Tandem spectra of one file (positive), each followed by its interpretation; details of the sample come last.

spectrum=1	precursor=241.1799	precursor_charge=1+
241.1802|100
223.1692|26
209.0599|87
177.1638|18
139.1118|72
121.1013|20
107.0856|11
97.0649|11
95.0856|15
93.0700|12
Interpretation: Likely formula C14H24O3 ([M+H]+, ion C14H25O3+). Eluted at 561 s.
Annotated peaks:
- 93.0700 = C7H9+
- 95.0856 = C7H11+
- 97.0649 = C6H9O+
- 107.0856 = C8H11+
- 121.1013 = C9H13+
- 139.1118 = C9H15O+
- 177.1638 = C13H21+ loss of CH2O2 + H2O
- 223.1692 = C14H23O2+ loss of H2O
- 241.1802 = precursor

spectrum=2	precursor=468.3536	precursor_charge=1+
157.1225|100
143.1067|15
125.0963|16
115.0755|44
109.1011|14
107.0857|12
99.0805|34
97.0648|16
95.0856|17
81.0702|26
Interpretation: Tentative composition C23H50NO8+. Another ion of the same compound would help confirm this. Eluted at 561 s.
Annotated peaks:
- 81.0702 = C6H9+
- 95.0856 = C7H11+
- 97.0648 = C6H9O+
- 99.0805 = C6H11O+
- 107.0857 = C8H11+
- 109.1011 = C8H13+
- 115.0755 = C6H11O2+
- 125.0963 = C8H13O+
- 143.1067 = C8H15O2+
- 157.1225 = C9H17O2+

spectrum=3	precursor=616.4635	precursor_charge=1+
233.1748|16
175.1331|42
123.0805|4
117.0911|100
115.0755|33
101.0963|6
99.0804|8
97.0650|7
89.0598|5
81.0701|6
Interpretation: Tentatively PPG (10), CC(O)COC(C)COC(C)COC(C)COC(C)COC(C)COC(C)COC(C)COC(C)COC(C)CO (C30H62O11, [M+NH4]+). Eluted at 562 s.
Annotated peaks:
- 81.0701 = C6H9+
- 89.0598 = C4H9O2+
- 97.0650 = C6H9O+
- 99.0804 = C6H11O+
- 101.0963 = C6H13O+
- 115.0755 = C6H11O2+
- 117.0911 = C6H13O2+
- 123.0805 = C8H11O+
- 175.1331 = C9H19O3+
- 233.1748 = C12H25O4+
Possible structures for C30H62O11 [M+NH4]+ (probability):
- PPG (10), CC(O)COC(C)COC(C)COC(C)COC(C)COC(C)COC(C)COC(C)COC(C)COC(C)CO (0.67)
- CC(O)COC(C)COC(C)COC(C)COC(C)COCC(C)OCC(C)OCC(C)OCC(C)OCC(C)O (0.07)
- other (0.26)

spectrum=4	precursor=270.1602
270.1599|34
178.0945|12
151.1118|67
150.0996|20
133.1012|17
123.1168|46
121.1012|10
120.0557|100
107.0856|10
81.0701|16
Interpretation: Likely formula C16H19N3O ([M+H]+, ion C16H20N3O+). Eluted at 565 s.
Annotated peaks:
- 81.0701 = C6H9+
- 107.0856 = C8H11+
- 120.0557 = C6H6N3+
- 121.1012 = C9H13+
- 123.1168 = C9H15+
- 133.1012 = C10H13+
- 151.1118 = C10H15O+
- 270.1599 = precursor

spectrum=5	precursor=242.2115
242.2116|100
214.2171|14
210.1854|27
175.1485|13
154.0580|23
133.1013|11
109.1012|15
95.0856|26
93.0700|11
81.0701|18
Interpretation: Tentatively methyl (Z)-13-aminotridec-8-enoate, COC(=O)CCCCCCC=CCCCCN or a related isomer (C14H27NO2, [M+H]+). Eluted at 566 s.
Annotated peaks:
- 81.0701 = C6H9+
- 93.0700 = C7H9+
- 95.0856 = C7H11+
- 109.1012 = C8H13+
- 133.1013 = C10H13+
- 175.1485 = C13H19+ loss of CH9NO2
- 210.1854 = C13H24NO+ loss of CH4O
- 214.2171 = C13H28NO+ loss of CO
- 242.2116 = precursor
Possible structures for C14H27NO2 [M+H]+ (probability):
- methyl (Z)-13-aminotridec-8-enoate, COC(=O)CCCCCCC=CCCCCN (0.52)
- other (0.48)

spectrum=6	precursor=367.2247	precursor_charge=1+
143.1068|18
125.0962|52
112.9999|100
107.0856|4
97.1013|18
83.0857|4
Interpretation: Tentative composition C17H36O6P+. Eluted at 568 s.
Annotated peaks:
- 83.0857 = C6H11+
- 97.1013 = C7H13+
- 107.0856 = C8H11+
- 112.9999 = CH6O4P+
- 125.0962 = C8H13O+
- 143.1068 = C8H15O2+

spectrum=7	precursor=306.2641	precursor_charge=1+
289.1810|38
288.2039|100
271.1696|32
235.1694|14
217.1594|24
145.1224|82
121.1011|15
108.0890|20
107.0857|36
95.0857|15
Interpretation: Tentative composition C16H36NO4+. Eluted at 569 s.

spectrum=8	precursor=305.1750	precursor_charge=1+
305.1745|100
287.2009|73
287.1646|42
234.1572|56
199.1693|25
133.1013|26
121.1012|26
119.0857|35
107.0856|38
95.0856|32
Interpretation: Ion formula C18H25O4+; adduct and structure open. Eluted at 572 s.
Annotated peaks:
- 95.0856 = C7H11+
- 107.0856 = C8H11+
- 119.0857 = C9H11+
- 121.1012 = C9H13+
- 133.1013 = C10H13+
- 287.1646 = C18H23O3+ loss of H2O
- 305.1745 = precursor

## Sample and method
Source given for the study: environmental samples
Mass spectrometer: Q Exactive
Study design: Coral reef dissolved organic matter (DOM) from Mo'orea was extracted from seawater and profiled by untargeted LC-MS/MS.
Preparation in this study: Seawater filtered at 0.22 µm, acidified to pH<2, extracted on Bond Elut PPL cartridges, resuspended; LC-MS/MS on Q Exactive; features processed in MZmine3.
Setting: coral reef, Mo'orea
Method: Q Exactive LC-MS/MS, PPL extract
Material: seawater DOM (PPL extract)
Study: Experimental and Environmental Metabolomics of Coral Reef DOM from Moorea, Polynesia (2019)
